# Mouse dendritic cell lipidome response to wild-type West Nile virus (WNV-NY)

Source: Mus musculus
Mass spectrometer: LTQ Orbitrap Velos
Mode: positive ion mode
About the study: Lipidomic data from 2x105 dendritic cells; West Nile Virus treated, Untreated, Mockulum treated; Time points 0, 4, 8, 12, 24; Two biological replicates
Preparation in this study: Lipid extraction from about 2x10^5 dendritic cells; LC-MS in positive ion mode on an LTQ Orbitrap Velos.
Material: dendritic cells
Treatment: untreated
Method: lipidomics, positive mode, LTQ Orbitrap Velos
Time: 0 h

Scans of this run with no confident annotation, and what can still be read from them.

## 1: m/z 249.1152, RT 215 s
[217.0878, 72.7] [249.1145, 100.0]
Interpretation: Tentative composition C14H17O4+.
Peak formulas, by exact mass: 217.0878 C13H13O3+ loss of CH4O | 249.1145 precursor

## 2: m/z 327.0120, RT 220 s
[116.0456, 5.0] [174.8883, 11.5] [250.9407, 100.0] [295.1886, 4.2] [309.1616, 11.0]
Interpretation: Tentative composition C9H19Cl3O4P+. A better scan would help confirm this. Some main peaks are unassigned, so the spectrum may be mixed.

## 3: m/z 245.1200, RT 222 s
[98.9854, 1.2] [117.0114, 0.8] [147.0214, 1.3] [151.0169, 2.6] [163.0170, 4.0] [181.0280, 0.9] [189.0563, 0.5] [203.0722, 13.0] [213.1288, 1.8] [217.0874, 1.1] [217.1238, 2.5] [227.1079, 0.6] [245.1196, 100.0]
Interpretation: Tentative composition C15H17O3+.
Peak formulas, by exact mass: 189.0563 C11H9O3+ loss of C4H8 | 203.0722 C12H11O3+ loss of C3H6 | 217.0874 C13H13O3+ loss of C2H4 | 217.1238 C14H17O2+ loss of CO | 227.1079 C15H15O2+ loss of H2O | 245.1196 precursor

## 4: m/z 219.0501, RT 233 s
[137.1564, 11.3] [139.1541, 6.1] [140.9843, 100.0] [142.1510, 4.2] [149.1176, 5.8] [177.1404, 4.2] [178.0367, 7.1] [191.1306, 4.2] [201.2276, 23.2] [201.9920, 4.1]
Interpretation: Tentative composition C12H11O2S+. A better scan would help confirm this. Some main peaks are unassigned, so the spectrum may be mixed.

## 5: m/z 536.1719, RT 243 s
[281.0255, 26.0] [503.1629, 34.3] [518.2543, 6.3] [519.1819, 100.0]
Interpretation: Reads as siloxane background ion. A better scan would help confirm this.

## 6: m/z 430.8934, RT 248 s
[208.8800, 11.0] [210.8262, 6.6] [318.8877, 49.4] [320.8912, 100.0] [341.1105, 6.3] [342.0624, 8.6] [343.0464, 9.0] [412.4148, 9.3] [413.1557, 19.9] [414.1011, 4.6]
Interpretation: Reads as inorganic or metal-containing ion. A better scan would help confirm this.

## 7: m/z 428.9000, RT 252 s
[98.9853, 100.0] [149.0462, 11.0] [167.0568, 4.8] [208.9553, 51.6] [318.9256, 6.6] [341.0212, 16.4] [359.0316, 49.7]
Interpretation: Reads as siloxane background ion.

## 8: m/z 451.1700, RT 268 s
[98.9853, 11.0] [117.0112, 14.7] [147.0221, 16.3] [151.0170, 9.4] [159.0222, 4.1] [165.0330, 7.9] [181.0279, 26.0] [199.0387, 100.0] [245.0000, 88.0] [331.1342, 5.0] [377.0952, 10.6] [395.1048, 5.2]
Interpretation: Tentative composition C19H33O8P2+.
Peak formulas, by exact mass: 98.9853 H4O4P+ | 147.0221 C5H8O3P+ | 151.0170 C4H8O4P+ | 159.0222 C6H8O3P+ | 165.0330 C5H10O4P+ | 181.0279 C5H10O5P+ | 377.0952 C15H23O7P2+ loss of C4H10O | 395.1048 C15H25O8P2+ loss of C4H8

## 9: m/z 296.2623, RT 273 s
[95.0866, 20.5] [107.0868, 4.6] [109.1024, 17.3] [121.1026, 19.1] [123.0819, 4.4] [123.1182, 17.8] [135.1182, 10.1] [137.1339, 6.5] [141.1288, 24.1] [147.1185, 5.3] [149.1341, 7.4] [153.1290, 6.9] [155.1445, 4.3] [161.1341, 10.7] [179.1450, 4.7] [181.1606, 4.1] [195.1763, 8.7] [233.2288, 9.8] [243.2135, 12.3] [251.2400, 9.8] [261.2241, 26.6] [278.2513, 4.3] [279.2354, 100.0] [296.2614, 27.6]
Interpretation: Tentative composition C18H34NO2+. A better scan would help confirm this.
Peak formulas, by exact mass: 95.0866 C7H11+ | 107.0868 C8H11+ | 109.1024 C8H13+ | 121.1026 C9H13+ | 123.0819 C8H11O+ | 123.1182 C9H15+ | 135.1182 C10H15+ | 137.1339 C10H17+ | 141.1288 C9H17O+ | 147.1185 C11H15+ | 149.1341 C11H17+ | 153.1290 C10H17O+ | 155.1445 C10H19O+ | 161.1341 C12H17+ | 179.1450 C12H19O+ | 181.1606 C12H21O+ | 195.1763 C13H23O+ | 233.2288 C17H29+ loss of CH5NO2 | 243.2135 C18H27+ loss of 2 H2O + NH3 | 251.2400 C17H31O+ loss of CH3NO | 261.2241 C18H29O+ loss of H2O + NH3 | 278.2513 C18H32NO+ loss of H2O | 279.2354 C18H31O2+ loss of NH3 | 296.2614 precursor

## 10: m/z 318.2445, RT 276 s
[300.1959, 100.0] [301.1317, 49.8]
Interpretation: Tentative composition C20H32NO2+. A better scan would help confirm this. Some main peaks are unassigned, so the spectrum may be mixed.

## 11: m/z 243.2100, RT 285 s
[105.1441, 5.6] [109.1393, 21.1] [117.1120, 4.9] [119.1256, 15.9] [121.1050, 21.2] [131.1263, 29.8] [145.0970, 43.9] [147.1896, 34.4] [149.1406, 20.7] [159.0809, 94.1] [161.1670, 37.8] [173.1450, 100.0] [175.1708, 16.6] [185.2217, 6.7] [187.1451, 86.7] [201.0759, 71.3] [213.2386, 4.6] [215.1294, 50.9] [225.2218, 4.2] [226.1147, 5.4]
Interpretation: Small ions: 161.1670 C8H21N2O+.

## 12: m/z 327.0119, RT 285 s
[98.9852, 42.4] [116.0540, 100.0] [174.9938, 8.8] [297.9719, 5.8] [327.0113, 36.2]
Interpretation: Ion C9H19Cl3O4P+, likely [M+H]+ of C9H18Cl3O4P; structure open.

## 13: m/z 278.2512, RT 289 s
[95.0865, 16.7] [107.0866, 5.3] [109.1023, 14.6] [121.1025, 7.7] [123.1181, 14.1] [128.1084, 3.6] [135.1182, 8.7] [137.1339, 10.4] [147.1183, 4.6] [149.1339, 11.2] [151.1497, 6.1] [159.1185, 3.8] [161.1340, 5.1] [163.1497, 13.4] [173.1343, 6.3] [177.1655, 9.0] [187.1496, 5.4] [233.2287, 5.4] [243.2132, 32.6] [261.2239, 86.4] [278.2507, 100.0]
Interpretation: Tentative composition C18H32NO+.
Peak formulas, by exact mass: 95.0865 C7H11+ | 107.0866 C8H11+ | 109.1023 C8H13+ | 121.1025 C9H13+ | 123.1181 C9H15+ | 128.1084 C7H14NO+ | 135.1182 C10H15+ | 137.1339 C10H17+ | 147.1183 C11H15+ | 149.1339 C11H17+ | 151.1497 C11H19+ | 161.1340 C12H17+ | 163.1497 C12H19+ | 177.1655 C13H21+ | 233.2287 C17H29+ loss of CH3NO | 243.2132 C18H27+ loss of H2O + NH3 | 261.2239 C18H29O+ loss of NH3 | 278.2507 precursor

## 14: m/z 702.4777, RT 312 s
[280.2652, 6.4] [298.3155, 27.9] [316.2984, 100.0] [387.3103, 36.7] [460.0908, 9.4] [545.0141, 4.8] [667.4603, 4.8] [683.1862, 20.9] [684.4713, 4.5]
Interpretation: Tentative formulas, best first: C44H64NO6+ (59% of fragment height).

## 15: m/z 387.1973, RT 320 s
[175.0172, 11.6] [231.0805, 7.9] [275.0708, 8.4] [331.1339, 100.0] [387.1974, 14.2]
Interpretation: Tentative formulas, best first: C18H31N2O5S+ (100% of fragment height); C19H32O6P+ (100% of fragment height). Neutral losses: C4H8 to 331.1339.

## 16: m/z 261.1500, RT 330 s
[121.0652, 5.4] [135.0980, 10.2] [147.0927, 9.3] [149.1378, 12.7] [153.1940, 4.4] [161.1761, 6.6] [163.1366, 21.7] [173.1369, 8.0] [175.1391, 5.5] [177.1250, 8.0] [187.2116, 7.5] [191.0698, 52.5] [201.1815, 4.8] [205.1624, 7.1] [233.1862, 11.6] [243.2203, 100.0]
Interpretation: Composition C16H21O3+; not identified further. A better scan would help confirm this. Some main peaks are unassigned, so the spectrum may be mixed.

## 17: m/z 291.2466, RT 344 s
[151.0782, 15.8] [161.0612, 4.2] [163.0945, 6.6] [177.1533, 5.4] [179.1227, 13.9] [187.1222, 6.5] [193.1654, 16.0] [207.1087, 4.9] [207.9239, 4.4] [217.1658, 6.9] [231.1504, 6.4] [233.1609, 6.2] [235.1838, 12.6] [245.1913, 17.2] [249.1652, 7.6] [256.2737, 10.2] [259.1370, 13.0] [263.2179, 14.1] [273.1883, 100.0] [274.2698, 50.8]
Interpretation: Neutral losses: C2H4 to 263.2179, C4H8 to 235.1838.

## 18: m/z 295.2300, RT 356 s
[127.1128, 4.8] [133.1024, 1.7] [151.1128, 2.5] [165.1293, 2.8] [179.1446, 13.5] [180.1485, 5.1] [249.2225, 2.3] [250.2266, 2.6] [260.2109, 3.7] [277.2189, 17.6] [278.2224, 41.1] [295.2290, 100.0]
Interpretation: Ion C18H31O3+, likely [M+H]+ of C18H30O3; structure open.

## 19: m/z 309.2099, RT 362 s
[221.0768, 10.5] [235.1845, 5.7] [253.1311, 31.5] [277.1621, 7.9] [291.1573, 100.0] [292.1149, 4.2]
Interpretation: Composition C18H29O4+; not identified further. A better scan would help confirm this. Some main peaks are unassigned, so the spectrum may be mixed.
